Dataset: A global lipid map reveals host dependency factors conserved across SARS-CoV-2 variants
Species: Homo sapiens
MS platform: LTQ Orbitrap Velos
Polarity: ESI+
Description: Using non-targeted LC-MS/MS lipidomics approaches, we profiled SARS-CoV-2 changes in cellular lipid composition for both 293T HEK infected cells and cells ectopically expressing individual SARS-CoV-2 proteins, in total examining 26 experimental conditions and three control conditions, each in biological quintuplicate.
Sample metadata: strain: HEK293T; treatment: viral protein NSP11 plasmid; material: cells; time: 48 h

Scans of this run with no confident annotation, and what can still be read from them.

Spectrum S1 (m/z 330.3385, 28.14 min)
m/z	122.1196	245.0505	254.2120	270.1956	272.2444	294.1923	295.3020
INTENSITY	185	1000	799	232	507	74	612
Best ion formula, uncertain: C20H44NO2+. Some main peaks are unassigned, so the spectrum may be mixed.

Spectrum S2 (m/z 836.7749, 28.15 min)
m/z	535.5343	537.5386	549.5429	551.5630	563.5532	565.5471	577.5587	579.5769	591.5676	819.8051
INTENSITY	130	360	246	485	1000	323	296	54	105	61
Composition C52H102NO6+; not identified further. This scan alone may not settle the call.

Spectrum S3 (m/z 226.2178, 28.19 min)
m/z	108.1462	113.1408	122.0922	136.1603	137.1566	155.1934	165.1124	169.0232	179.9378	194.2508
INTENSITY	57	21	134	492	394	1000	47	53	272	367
Best ion formula, uncertain: C14H28NO+. This scan alone may not settle the call. Some main peaks are unassigned, so the spectrum may be mixed.

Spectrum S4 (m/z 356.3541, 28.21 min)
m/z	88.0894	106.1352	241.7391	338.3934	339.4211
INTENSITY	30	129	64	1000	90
Composition C22H46NO2+; not identified further. Some main peaks are unassigned, so the spectrum may be mixed.

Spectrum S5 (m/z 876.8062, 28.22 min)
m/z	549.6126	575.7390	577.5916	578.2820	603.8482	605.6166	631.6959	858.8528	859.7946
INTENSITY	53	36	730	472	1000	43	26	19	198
Composition C55H106NO6+; not identified further. This scan alone may not settle the call. Some main peaks are unassigned, so the spectrum may be mixed.

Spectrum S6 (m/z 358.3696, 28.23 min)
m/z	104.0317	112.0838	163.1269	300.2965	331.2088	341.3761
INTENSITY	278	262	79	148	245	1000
Best ion formula, uncertain: C22H48NO2+.

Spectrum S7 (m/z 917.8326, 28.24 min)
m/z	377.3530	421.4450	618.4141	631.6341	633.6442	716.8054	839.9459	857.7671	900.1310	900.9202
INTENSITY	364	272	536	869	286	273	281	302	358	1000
Composition C57H109N2O6+; not identified further. Another ion of the same compound would help confirm this.

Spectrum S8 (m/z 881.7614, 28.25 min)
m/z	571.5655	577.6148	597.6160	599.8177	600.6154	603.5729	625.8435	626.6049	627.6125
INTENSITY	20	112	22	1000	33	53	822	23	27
Composition C55H102NaO6+; not identified further. This scan alone may not settle the call. Some main peaks are unassigned, so the spectrum may be mixed.

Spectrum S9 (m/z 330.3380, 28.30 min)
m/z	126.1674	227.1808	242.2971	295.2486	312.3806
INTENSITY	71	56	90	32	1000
Best ion formula, uncertain: C20H44NO2+. Some main peaks are unassigned, so the spectrum may be mixed.

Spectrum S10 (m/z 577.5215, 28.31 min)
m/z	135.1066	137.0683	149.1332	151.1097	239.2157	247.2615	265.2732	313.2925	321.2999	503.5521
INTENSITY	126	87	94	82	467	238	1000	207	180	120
Composition C37H69O4+; not identified further. This scan alone may not settle the call. Some main peaks are unassigned, so the spectrum may be mixed.

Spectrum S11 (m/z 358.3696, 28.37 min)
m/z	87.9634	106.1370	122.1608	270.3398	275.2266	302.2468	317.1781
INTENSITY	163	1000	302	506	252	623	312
Best ion formula, uncertain: C22H48NO2+.

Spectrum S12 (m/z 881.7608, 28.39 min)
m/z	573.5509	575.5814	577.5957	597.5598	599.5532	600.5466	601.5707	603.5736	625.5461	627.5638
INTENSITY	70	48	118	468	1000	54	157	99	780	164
Composition C55H102NaO6+; not identified further. This scan alone may not settle the call.

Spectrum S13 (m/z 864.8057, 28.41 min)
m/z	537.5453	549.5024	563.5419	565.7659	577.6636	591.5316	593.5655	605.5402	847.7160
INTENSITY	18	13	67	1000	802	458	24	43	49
Best ion formula, uncertain: C54H106NO6+.

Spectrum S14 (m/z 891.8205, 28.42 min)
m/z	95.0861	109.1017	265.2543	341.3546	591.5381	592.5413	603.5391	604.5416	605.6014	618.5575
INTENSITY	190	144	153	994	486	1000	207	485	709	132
Small ions: 109.1017 C8H13+, 95.0861 C7H11+. No formula scored well. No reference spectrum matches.

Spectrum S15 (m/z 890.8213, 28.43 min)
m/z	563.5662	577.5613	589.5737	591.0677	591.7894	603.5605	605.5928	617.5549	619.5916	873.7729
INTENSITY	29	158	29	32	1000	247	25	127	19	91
Best ion formula, uncertain: C56H108NO6+.

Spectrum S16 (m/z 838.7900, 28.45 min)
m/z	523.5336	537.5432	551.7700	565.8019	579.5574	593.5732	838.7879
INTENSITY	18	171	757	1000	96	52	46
Best ion formula, uncertain: C52H104NO6+. Some main peaks are unassigned, so the spectrum may be mixed.

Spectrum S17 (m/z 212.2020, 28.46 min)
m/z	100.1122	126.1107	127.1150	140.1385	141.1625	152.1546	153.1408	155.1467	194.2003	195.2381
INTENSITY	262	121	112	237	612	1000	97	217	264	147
Composition C13H26NO+; not identified further. This scan alone may not settle the call.

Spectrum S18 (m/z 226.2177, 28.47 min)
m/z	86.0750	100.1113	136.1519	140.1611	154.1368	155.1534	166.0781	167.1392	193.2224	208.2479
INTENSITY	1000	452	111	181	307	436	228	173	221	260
Best ion formula, uncertain: C14H28NO+. This scan alone may not settle the call. Some main peaks are unassigned, so the spectrum may be mixed.

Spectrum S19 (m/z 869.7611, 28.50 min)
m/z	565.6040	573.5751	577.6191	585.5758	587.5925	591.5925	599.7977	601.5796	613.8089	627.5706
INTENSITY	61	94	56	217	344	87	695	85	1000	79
Composition C54H102NaO6+; not identified further. This scan alone may not settle the call. Some main peaks are unassigned, so the spectrum may be mixed.

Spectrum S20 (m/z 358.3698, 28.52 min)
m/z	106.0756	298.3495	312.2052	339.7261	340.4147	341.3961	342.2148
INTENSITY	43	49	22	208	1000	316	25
Best ion formula, uncertain: C22H48NO2+.

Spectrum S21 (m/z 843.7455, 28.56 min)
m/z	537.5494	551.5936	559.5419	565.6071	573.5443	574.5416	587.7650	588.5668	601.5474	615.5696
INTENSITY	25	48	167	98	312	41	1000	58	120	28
Composition C52H100NaO6+; not identified further. This scan alone may not settle the call. Some main peaks are unassigned, so the spectrum may be mixed.

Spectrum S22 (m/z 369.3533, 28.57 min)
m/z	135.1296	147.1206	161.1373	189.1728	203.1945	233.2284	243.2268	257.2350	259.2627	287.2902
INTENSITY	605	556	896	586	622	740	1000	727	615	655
Best ion formula, uncertain: C27H45+. This scan alone may not settle the call. Some main peaks are unassigned, so the spectrum may be mixed.

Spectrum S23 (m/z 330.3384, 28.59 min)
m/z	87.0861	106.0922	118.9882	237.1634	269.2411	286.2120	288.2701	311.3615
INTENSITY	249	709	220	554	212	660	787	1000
Best ion formula, uncertain: C20H44NO2+. Some main peaks are unassigned, so the spectrum may be mixed.

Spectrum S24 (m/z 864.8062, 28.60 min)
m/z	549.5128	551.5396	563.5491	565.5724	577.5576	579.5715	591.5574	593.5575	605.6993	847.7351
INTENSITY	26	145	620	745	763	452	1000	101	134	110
Composition C54H106NO6+; not identified further. This scan alone may not settle the call.

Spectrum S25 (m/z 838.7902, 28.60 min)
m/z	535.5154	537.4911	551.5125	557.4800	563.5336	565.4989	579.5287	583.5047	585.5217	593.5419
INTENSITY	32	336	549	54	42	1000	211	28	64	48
Composition C52H104NO6+; not identified further. This scan alone may not settle the call. Some main peaks are unassigned, so the spectrum may be mixed.

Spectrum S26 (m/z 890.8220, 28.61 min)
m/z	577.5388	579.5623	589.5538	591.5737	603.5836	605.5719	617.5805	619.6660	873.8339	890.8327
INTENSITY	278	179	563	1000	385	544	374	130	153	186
Best ion formula, uncertain: C56H108NO6+.

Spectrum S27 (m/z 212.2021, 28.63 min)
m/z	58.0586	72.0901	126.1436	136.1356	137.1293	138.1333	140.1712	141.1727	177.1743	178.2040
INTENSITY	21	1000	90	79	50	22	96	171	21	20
Best ion formula, uncertain: C13H26NO+. This scan alone may not settle the call. Some main peaks are unassigned, so the spectrum may be mixed.

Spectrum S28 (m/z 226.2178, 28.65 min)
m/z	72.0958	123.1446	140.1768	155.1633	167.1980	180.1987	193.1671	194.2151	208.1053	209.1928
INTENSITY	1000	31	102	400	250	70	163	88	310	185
Best ion formula, uncertain: C14H28NO+. This scan alone may not settle the call. Some main peaks are unassigned, so the spectrum may be mixed.

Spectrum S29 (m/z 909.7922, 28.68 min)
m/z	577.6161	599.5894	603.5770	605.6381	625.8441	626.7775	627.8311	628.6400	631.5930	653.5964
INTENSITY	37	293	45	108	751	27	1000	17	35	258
Composition C57H106NaO6+; not identified further. This scan alone may not settle the call. Some main peaks are unassigned, so the spectrum may be mixed.

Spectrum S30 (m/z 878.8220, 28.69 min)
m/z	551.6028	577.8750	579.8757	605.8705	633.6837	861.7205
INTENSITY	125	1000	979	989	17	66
Best ion formula, uncertain: C55H108NO6+. Some main peaks are unassigned, so the spectrum may be mixed.
